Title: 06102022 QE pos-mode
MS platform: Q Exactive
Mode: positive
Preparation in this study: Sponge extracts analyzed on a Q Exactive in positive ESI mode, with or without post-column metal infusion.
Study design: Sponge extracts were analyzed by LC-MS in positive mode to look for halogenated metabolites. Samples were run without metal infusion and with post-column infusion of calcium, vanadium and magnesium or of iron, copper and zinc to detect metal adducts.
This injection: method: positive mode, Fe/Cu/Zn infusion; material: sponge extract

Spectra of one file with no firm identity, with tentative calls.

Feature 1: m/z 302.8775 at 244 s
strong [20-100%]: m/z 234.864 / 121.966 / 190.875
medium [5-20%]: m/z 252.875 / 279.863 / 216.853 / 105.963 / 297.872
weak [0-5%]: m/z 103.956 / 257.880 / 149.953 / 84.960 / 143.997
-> Likely inorganic or metal-containing ion.

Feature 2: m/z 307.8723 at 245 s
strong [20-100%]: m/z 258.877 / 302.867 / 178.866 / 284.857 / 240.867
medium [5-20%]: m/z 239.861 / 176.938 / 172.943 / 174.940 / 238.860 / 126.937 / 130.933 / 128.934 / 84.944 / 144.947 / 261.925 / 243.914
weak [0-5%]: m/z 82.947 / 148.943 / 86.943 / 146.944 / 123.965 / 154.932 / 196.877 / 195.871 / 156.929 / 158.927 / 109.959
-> Likely inorganic or metal-containing ion.

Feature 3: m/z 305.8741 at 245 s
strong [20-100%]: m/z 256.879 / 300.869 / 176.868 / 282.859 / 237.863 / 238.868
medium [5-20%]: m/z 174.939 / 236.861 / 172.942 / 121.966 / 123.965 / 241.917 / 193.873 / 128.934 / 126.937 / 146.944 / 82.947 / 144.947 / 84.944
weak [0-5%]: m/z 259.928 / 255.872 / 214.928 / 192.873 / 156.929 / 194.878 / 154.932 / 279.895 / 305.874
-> Likely inorganic or metal-containing ion.

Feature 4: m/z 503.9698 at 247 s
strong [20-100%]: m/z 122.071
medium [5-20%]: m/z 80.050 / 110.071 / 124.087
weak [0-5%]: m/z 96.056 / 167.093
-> Tentative composition C16H18Br2N5O4+. What was isolated is the M+2 isotope of that ion.

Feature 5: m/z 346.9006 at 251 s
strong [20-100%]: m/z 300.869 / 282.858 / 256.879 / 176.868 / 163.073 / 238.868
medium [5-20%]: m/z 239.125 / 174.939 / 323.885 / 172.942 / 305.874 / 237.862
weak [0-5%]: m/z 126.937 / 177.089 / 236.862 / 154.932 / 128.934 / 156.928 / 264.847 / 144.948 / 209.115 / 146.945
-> Likely inorganic or metal-containing ion.

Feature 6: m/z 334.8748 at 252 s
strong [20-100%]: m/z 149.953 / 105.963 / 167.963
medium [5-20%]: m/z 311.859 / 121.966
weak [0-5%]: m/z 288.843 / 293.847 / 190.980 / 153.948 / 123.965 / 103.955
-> Likely inorganic or metal-containing ion.

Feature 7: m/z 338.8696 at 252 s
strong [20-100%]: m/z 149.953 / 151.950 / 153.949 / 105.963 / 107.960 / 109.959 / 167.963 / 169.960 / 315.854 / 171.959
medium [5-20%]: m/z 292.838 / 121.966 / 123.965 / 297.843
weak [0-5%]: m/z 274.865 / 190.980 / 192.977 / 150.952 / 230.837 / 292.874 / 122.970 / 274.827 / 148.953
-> Likely inorganic or metal-containing ion.

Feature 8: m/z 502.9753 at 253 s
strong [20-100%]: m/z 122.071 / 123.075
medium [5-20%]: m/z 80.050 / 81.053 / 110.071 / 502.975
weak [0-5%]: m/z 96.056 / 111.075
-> No annotation.

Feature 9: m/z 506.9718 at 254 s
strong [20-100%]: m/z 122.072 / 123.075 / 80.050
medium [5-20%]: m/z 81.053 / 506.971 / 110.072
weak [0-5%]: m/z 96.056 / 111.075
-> Not annotated.

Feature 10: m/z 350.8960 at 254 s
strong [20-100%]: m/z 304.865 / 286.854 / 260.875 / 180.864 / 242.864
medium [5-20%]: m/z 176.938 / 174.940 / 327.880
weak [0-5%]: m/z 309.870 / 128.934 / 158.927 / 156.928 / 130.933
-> Likely inorganic or metal-containing ion.

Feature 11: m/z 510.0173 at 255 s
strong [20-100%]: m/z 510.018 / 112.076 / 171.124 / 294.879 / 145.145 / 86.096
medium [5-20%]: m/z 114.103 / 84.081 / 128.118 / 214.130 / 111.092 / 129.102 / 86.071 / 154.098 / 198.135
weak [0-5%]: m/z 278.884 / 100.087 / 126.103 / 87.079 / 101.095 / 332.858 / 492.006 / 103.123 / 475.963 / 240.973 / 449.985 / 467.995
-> Not annotated.

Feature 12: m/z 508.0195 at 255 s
strong [20-100%]: m/z 508.020 [C16H24Br2N5O4+ precursor] / 112.076 [C6H10NO+] / 171.124 [C7H15N4O+] / 292.881 [C8H7Br2O2+] / 145.145 [C6H17N4+] / 86.097 [C5H12N+]
medium [5-20%]: m/z 114.103 [C5H12N3+] / 84.081 [C5H10N+] / 128.118 [C6H14N3+] / 214.130 [C8H16N5O2+] / 129.102 [C6H13N2O+] / 111.092 [C6H11N2+] / 122.071 [C6H8N3+] / 154.098 [C7H12N3O+] / 86.071 [C3H8N3+] / 198.136 [C8H16N5O+]
weak [0-5%]: m/z 276.886 / 123.075 / 100.087 [C4H10N3+] / 447.986 / 126.103 / 240.974 / 473.963 / 101.095 / 330.860 / 87.079 / 465.998 / 103.123
-> Tentatively Aplysinamisine II, COC1=C(Br)C(O)C2(C=C1Br)CC(C(=O)NCCCCCN=C(N)N)=NO2 or a related isomer (C16H23Br2N5O4, [M+H]+).

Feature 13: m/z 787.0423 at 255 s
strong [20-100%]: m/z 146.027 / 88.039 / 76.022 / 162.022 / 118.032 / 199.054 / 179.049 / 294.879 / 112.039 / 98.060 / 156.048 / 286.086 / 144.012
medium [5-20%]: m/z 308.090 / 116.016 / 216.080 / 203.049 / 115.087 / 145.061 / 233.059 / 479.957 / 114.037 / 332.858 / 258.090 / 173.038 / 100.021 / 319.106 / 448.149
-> Not annotated.

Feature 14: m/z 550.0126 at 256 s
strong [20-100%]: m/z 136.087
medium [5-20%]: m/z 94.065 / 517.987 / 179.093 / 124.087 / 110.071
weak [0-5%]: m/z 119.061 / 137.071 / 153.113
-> Neutral losses: CH4O to 517.987.

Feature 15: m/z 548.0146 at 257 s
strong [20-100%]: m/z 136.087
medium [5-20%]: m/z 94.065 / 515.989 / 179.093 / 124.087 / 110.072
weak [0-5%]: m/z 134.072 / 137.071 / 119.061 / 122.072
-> Neutral losses: CH4O to 515.989.

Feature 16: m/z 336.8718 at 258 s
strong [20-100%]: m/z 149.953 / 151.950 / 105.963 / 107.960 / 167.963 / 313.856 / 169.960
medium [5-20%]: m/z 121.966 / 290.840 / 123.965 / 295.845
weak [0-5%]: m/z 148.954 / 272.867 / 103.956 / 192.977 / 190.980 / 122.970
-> Likely inorganic or metal-containing ion.

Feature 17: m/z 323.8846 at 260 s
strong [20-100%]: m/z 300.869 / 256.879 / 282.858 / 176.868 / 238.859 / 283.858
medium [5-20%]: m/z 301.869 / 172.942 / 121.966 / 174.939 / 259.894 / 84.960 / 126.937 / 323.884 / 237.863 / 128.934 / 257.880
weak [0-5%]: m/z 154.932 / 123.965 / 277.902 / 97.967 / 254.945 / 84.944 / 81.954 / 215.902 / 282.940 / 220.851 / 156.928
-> Likely inorganic or metal-containing ion.

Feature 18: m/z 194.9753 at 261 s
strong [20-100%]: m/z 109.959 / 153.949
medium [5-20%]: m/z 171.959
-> Likely inorganic or metal-containing ion.

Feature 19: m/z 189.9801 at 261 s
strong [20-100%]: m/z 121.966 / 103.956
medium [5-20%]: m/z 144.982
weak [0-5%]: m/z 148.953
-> Likely inorganic or metal-containing ion.
